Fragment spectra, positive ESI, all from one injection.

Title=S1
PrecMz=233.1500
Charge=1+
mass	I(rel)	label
193.9299	100
72.0813	96	C4H10N+
74.0606	73	C3H8NO+
134.0811	54	C5H12NO3+
170.9139	48
113.9638	35
188.9245	33
211.9410	32
86.0968	32	C5H12N+
70.0657	31	C4H8N+
$$$$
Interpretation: The ion is C10H21N2O4+. Class: Carboxylic acids and derivatives. Retention 0.7 min.

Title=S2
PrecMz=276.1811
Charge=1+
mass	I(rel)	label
85.0288	100	C4H5O2+
276.1808	53	C13H26NO5+ (precursor)
70.0657	39	C4H8N+
146.0600	38	C9H8NO+
86.0968	35	C5H12N+
84.0811	33	C5H10N+
120.0810	32	C8H10N+
197.8911	29
84.0448	28	C4H6NO+
180.8885	21
$$$$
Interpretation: Tentatively the lipid CAR 6:0;O (C13H25NO5, [M+H]+). A better scan would help confirm this. Retention 1.6 min.

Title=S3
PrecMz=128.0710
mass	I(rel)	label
82.0656	100	C5H8N+
84.0448	65	C4H6NO+
128.0706	41	C6H10NO2+ (precursor)
84.9601	34
97.0079	25
55.0550	22	C4H7+
84.0812	21	C5H10N+
55.9351	21
110.0238	16
57.0454	13
$$$$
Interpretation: Ion formula probably C6H10NO2+. This spectrum alone may not be enough to confirm it. Retention 1.7 min.

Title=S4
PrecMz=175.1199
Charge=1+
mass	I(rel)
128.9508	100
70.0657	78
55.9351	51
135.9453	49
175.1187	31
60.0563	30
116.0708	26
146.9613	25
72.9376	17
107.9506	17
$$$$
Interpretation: The ion is C6H15N4O2+. Much of the strong signal is not assigned to this ion. Retention 2.0 min.

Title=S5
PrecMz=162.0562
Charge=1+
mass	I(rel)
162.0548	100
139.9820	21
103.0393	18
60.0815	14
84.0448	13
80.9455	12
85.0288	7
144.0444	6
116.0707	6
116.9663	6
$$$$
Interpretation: Ion formula probably C9H8NO2+. Retention 2.3 min.

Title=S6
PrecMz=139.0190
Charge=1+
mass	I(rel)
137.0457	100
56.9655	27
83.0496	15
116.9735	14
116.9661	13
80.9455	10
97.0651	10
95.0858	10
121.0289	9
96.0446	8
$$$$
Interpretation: Reads as inorganic or metal-containing ion. A better scan would help confirm this. Retention 2.3 min.

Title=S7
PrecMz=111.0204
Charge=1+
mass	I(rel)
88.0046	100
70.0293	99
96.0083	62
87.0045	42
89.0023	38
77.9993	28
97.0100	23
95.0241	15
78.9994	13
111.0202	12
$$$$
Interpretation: Fragments with one fitting formula: 96.0083 C4H2NO2+, 95.0241 C4H3N2O+. Retention 2.9 min.

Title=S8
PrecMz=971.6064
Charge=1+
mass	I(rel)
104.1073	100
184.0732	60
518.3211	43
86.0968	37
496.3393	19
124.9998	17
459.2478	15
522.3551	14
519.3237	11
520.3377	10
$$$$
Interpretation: Fragments with one fitting formula: 104.1073 C5H14NO+, 86.0968 C5H12N+. Retention 3.0 min.

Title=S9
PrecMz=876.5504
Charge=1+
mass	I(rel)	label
184.0732	100
86.0968	51	C5H12N+
124.9998	22
146.9817	17	C2H5NaO4P+
693.4838	14
71.0735	8
91.0546	6	C7H7+
694.4865	6
67.0548	5	C5H7+
817.4678	5
$$$$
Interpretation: Ion formula probably C50H80NNaO8P+. Class: Glycerophospholipids. Retention 3.8 min.

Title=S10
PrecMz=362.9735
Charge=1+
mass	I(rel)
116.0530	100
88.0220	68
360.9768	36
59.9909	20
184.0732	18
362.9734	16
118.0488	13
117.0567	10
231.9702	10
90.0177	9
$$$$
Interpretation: Unknown. Retention 3.9 min.

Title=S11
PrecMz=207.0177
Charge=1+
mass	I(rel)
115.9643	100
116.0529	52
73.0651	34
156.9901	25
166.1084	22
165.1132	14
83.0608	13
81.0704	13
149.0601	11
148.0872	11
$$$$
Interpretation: Fragments with one fitting formula: 83.0608 C4H7N2+. Retention 3.9 min.

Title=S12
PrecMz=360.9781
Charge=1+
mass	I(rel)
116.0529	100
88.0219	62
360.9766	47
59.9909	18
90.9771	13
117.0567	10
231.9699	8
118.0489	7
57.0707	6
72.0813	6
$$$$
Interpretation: Fragments with one fitting formula: 72.0813 C4H10N+, 57.0707 C4H9+. Retention 5.8 min.

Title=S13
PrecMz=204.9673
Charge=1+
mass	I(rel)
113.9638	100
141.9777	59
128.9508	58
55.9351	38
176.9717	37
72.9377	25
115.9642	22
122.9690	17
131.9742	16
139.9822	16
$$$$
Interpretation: Reads as inorganic or metal-containing ion. Retention 6.4 min.

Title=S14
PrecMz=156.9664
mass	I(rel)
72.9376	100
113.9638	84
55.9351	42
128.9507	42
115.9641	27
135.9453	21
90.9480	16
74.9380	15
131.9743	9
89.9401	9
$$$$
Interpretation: Reads as inorganic or metal-containing ion. Retention 6.7 min.

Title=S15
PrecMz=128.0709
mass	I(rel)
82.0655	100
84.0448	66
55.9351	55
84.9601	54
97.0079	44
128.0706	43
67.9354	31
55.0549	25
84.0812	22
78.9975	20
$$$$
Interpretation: Ion formula probably C6H10NO2+. This spectrum alone may not be enough to confirm it. Retention 6.8 min.

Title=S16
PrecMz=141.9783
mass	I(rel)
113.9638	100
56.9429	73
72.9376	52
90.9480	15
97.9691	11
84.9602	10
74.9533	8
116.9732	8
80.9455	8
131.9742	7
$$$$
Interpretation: Reads as inorganic or metal-containing ion. Retention 6.9 min.

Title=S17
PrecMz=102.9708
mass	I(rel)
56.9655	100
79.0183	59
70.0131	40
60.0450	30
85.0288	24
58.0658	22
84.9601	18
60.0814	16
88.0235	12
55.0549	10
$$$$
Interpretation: Neutral losses: H2O to 84.9601, CH2O2 to 56.9655. Retention 7.1 min.

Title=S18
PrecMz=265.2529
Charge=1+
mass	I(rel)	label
84.9601	100
81.0704	99	C6H9+
95.0858	90	C7H11+
69.0704	84	C5H9+
265.2520	79	C18H33O+ (precursor)
57.0705	78	C4H9+
67.0548	62	C5H7+
237.9094	57
83.0859	51	C6H11+
55.0548	48	C4H7+
$$$$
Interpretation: The ion is C18H33O+. Retention 7.2 min.

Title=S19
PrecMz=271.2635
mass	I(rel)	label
271.2627	100	C17H35O2+ (precursor)
84.9601	52
57.0706	50	C4H9+
248.9009	26
69.0705	23	C5H9+
174.8999	23
103.0756	18	C5H11O2+
192.9100	17
55.0551	17	C4H7+
83.0860	16	C6H11+
$$$$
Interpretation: C17H35O2+; most likely C17H34O2 as [M+H]+. No structure assigned. Class: Fatty Acyls. Retention 7.2 min.

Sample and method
Mass spectrometer: Q Exactive Plus
Preparation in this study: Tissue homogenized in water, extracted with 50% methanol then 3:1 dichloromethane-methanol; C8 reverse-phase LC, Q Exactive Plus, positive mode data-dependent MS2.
Run details: run type: pooled QC; method: C8 reverse phase, positive mode ddMS2, Q Exactive Plus
Project: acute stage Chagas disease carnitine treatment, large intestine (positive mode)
